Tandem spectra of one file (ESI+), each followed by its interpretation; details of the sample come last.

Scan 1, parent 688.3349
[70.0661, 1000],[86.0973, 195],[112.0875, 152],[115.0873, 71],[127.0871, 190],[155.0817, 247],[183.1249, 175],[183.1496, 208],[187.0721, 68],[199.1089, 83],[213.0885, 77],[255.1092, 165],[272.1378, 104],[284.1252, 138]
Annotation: Small ions: 155.0817 C7H11N2O2+, 127.0871 C6H11N2O+, 115.0873 C5H11N2O+, 112.0875 C5H10N3+, 86.0973 C5H12N+. Possible markers: 86.0973 (leucine or isoleucine immonium). Observed at 2.4 min.

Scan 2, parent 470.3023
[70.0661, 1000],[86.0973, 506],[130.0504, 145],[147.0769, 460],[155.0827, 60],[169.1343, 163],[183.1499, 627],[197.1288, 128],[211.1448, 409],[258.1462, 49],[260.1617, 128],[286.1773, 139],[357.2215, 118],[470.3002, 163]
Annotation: Small ions: 169.1343 C9H17N2O+, 147.0769 C5H11N2O3+, 130.0504 C5H8NO3+, 86.0973 C5H12N+. Possible markers: 86.0973 (leucine or isoleucine immonium). Observed at 2.5 min.

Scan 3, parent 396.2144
[70.0660, 225] = C4H8N+,[72.0817, 61] = C4H10N+,[74.0609, 231] = C3H8NO+,[84.0815, 60] = C5H10N+,[86.0972, 1000] = C5H12N+,[101.0716, 79] = C4H9N2O+,[110.0719, 62] = C5H8N3+,[136.0761, 177] = C8H10NO+,[142.1231, 264] = C8H16NO+,[165.0549, 84] = C9H9O3+,[182.0816, 254] = C9H12NO3+,[187.1447, 922] = C9H19N2O2+,[215.1395, 447] = C10H19N2O3+,[283.1295, 273] = C13H19N2O5+
Annotation: C19H30N3O6+; most likely C19H29N3O6 as [M+H]+. No structure assigned. Observed at 3.0 min.
Structure candidates for C19H29N3O6 [M+H]+, most likely first: Thr-Leu-Tyr, CC(C)CC(NC(=O)C(N)C(C)O)C(=O)NC(Cc1ccc(O)cc1)C(=O)O, p=27%; Thr-Ile-Tyr, CCC(C)C(NC(=O)C(N)C(C)O)C(=O)NC(Cc1ccc(O)cc1)C(=O)O, p=11%; none of these, p=62%

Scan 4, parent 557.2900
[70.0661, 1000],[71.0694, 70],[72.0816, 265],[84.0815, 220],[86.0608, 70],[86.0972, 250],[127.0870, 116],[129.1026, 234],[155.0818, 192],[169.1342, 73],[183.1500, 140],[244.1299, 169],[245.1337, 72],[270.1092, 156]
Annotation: Small ions: 169.1342 C9H17N2O+, 155.0818 C7H11N2O2+, 129.1026 C6H13N2O+, 127.0870 C6H11N2O+, 86.0972 C5H12N+, 86.0608 C4H8NO+, 84.0815 C5H10N+. Possible markers: 86.0972 (leucine or isoleucine immonium), 84.0815 (lysine or pipecolate immonium). Observed at 3.1 min.

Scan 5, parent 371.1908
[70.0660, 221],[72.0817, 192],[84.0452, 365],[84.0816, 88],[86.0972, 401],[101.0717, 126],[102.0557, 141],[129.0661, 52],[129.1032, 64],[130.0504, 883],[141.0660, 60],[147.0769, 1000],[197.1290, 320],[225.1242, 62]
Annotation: Small ions: 147.0769 C5H11N2O3+, 141.0660 C6H9N2O2+, 130.0504 C5H8NO3+, 129.1032 C6H13N2O+, 129.0661 C5H9N2O2+, 102.0557 C4H8NO2+, 101.0717 C4H9N2O+, 86.0972 C5H12N+, 84.0816 C5H10N+, 84.0452 C4H6NO+. Possible markers: 86.0972 (leucine or isoleucine immonium), 84.0452 (glutamate or glutamine fragment). Observed at 3.1 min.

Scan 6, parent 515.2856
[70.0660, 863] = C4H8N+,[72.0817, 49] = C4H10N+,[74.0609, 83] = C3H8NO+,[86.0609, 57] = C4H8NO+,[86.0972, 68] = C5H12N+,[101.0716, 80] = C4H9N2O+,[110.0721, 52] = C5H8N3+,[127.0871, 250] = C6H11N2O+,[129.1024, 53] = C6H13N2O+,[155.0818, 193] = C7H11N2O2+,[229.1553, 1000] = C11H21N2O3+,[269.1251, 93],[286.1766, 168] = C13H24N3O4+,[387.2238, 63]
Annotation: Ion formula probably C22H39N6O8+. Observed at 3.1 min.

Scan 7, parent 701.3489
[70.0660, 1000] = C4H8N+,[84.0450, 283] = C4H6NO+,[101.0717, 759] = C4H9N2O+,[141.0667, 113] = C6H9N2O2+,[159.0768, 504] = C6H11N2O3+,[171.0775, 119] = C7H11N2O3+,[185.0932, 99] = C8H13N2O3+,[187.0715, 283] = C7H11N2O4+,[198.0882, 291] = C8H12N3O3+,[200.1030, 219] = C8H14N3O3+,[229.1552, 730] = C11H21N2O3+,[239.0671, 101] = C10H11N2O5+,[327.1299, 195] = C12H23O10+,[384.1534, 140] = C15H22N5O7+
Annotation: Tentatively CC(C)CC(NC(=O)C1CCCN1C(=O)C(C)NC(=O)C(CO)NC(=O)C(CCC(N)=O)NC(=O)C(C)NC(=O)C(N)CC(=O)O)C(=O)O or a related isomer (C29H48N8O12, [M+H]+). Observed at 3.3 min.

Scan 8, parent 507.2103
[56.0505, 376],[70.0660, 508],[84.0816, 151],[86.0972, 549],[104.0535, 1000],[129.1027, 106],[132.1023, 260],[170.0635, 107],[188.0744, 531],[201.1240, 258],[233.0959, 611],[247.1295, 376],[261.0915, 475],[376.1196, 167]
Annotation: Small ions: 132.1023 C6H14NO2+, 129.1027 C6H13N2O+, 86.0972 C5H12N+, 84.0816 C5H10N+. Possible markers: 86.0972 (leucine or isoleucine immonium), 84.0816 (lysine or pipecolate immonium). Observed at 3.3 min.

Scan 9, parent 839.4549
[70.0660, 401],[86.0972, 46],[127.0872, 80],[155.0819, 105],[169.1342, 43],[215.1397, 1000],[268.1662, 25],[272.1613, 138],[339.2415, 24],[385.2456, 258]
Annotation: Small ions: 155.0819 C7H11N2O2+, 127.0872 C6H11N2O+. Observed at 3.4 min.

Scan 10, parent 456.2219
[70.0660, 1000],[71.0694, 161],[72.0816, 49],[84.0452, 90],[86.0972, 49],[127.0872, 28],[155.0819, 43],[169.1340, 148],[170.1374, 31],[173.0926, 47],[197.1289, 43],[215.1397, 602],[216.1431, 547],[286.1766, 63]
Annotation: Small ions: 169.1340 C9H17N2O+, 84.0452 C4H6NO+. Observed at 3.4 min.

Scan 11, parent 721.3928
[70.0660, 1000] = C4H8N+,[72.0816, 55] = C4H10N+,[86.0609, 86] = C4H8NO+,[86.0973, 72] = C5H12N+,[120.0814, 62] = C8H10N+,[127.0872, 346] = C6H11N2O+,[155.0818, 185] = C7H11N2O2+,[171.0770, 65] = C7H11N2O3+,[181.0977, 46] = C9H13N2O2+,[183.1495, 118] = C10H19N2O+,[187.1084, 227] = C8H15N2O3+,[215.1395, 105] = C10H19N2O3+,[357.1783, 69],[454.2300, 61]
Annotation: Ion formula probably C33H53N8O10+. Observed at 3.6 min.

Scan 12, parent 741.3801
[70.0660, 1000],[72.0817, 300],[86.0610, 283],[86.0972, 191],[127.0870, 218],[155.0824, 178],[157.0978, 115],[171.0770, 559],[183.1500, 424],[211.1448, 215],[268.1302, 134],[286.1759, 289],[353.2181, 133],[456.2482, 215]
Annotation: Small ions: 171.0770 C7H11N2O3+, 157.0978 C7H13N2O2+, 155.0824 C7H11N2O2+, 127.0870 C6H11N2O+, 86.0972 C5H12N+. Possible markers: 86.0972 (leucine or isoleucine immonium). Observed at 3.7 min.

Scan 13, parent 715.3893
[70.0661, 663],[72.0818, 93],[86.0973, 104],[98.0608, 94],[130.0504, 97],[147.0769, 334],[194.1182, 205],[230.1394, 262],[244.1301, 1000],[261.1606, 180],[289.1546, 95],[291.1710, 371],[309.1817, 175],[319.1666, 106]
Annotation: Small ions: 147.0769 C5H11N2O3+, 130.0504 C5H8NO3+, 98.0608 C5H8NO+. Observed at 3.8 min.

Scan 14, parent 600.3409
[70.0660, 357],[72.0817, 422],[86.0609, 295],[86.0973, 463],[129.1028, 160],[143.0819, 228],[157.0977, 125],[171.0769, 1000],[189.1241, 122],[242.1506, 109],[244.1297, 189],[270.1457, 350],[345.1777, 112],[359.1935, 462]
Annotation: Small ions: 171.0769 C7H11N2O3+, 157.0977 C7H13N2O2+, 143.0819 C6H11N2O2+, 129.1028 C6H13N2O+, 86.0973 C5H12N+, 86.0609 C4H8NO+. Possible markers: 86.0973 (leucine or isoleucine immonium). Candidate ion formulas, none certain: C31H46N5O7+ (86% of fragment height). Observed at 3.9 min.

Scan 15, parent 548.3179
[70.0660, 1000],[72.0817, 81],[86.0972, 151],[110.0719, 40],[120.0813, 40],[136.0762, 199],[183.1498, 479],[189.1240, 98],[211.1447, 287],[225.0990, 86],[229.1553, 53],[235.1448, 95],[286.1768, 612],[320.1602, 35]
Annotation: Small ions: 136.0762 C8H10NO+, 86.0972 C5H12N+. Possible markers: 136.0762 (tyrosine immonium), 86.0972 (leucine or isoleucine immonium). Observed at 4.1 min.

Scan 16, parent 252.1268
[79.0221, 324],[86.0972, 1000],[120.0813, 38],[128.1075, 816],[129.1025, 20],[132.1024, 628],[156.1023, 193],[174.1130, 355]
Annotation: Candidate ion formulas, none certain: C10H22NO4S+ (88% of fragment height). Under C10H22NO4S+: fragment formulas: 174.1130 C8H16NO3+, 156.1023 C8H14NO2+, 132.1024 C6H14NO2+, 128.1075 C7H14NO+, 86.0972 C5H12N+, 79.0221 C2H7OS+. Observed at 4.2 min.

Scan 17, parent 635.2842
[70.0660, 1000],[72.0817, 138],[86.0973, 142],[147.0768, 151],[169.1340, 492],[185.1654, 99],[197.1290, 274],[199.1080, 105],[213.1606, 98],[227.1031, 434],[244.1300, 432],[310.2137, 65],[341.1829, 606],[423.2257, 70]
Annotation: Small ions: 169.1340 C9H17N2O+, 147.0768 C5H11N2O3+, 86.0973 C5H12N+. Observed at 4.2 min.

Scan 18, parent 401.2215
[70.0661, 1000] = C4H8N+,[72.0817, 191] = C4H10N+,[86.0973, 361] = C5H12N+,[110.0722, 30],[116.0713, 63] = C5H10NO2+,[129.1028, 35],[143.1183, 45] = C7H15N2O+,[169.1341, 776] = C9H17N2O+,[185.1656, 58] = C10H21N2O+,[188.0713, 133] = C11H10NO2+,[197.1292, 324] = C10H17N2O2+,[205.0979, 106] = C11H13N2O2+,[304.1661, 61] = C16H22N3O3+ (loss of C5H7NO),[401.2231, 47] = C21H29N4O4+ precursor
Annotation: Tentatively CC(C)C(NC(=O)C1CCCN1)C(=O)NC(Cc1c[nH]c2ccccc12)C(=O)O or a related isomer (C21H28N4O4, [M+H]+). Observed at 4.4 min.
Structure candidates for C21H28N4O4 [M+H]+, most likely first: CC(C)C(NC(=O)C1CCCN1)C(=O)NC(Cc1c[nH]c2ccccc12)C(=O)O, p=63%; none of these, p=37%

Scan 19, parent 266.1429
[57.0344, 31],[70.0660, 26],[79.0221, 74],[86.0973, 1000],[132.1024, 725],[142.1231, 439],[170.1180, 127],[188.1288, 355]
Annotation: Candidate ion formulas, none certain: C11H24NO4S+ (84% of fragment height). Under C11H24NO4S+: fragments: 188.1288 C9H18NO3+, 170.1180 C9H16NO2+, 142.1231 C8H16NO+, 132.1024 C6H14NO2+, 86.0973 C5H12N+, 79.0221 C2H7OS+. Observed at 5.0 min.

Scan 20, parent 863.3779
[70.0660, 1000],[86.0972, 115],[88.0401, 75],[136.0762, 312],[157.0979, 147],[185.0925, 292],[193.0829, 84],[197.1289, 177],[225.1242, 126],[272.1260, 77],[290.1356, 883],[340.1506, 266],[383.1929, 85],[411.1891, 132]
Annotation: Small ions: 157.0979 C7H13N2O2+, 136.0762 C8H10NO+, 88.0401 C3H6NO2+, 86.0972 C5H12N+. Possible markers: 136.0762 (tyrosine immonium). Observed at 5.1 min.

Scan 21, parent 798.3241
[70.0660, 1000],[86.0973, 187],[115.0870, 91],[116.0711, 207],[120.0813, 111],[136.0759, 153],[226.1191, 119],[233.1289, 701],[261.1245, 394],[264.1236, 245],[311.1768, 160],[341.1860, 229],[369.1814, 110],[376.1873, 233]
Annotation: Small ions: 136.0759 C8H10NO+, 120.0813 C8H10N+, 116.0711 C5H10NO2+, 115.0870 C5H11N2O+. Possible markers: 136.0759 (tyrosine immonium). Observed at 5.3 min.

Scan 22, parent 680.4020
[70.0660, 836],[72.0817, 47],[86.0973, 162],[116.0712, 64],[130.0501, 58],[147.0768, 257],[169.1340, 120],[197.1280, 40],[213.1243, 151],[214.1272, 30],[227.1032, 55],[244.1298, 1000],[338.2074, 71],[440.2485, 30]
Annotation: Small ions: 169.1340 C9H17N2O+, 147.0768 C5H11N2O3+, 130.0501 C5H8NO3+, 116.0712 C5H10NO2+, 86.0973 C5H12N+. Possible markers: 86.0973 (leucine or isoleucine immonium). Observed at 6.1 min.

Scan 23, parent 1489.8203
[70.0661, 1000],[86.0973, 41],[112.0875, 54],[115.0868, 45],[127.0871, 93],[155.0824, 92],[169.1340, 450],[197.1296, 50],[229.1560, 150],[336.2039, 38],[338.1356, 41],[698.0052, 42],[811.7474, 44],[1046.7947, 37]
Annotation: Small ions: 169.1340 C9H17N2O+, 155.0824 C7H11N2O2+, 127.0871 C6H11N2O+, 112.0875 C5H10N3+. Observed at 6.9 min.

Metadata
Organism or sample type: Akkermansia muciniphila
MS platform: Q Exactive
This injection: strain: ATCC BAA-835; extract: methanol-water 1:1; time: 6 h; method: C18 reverse phase, positive ESI, Q Exactive; treatment: chemical mixture added
Study: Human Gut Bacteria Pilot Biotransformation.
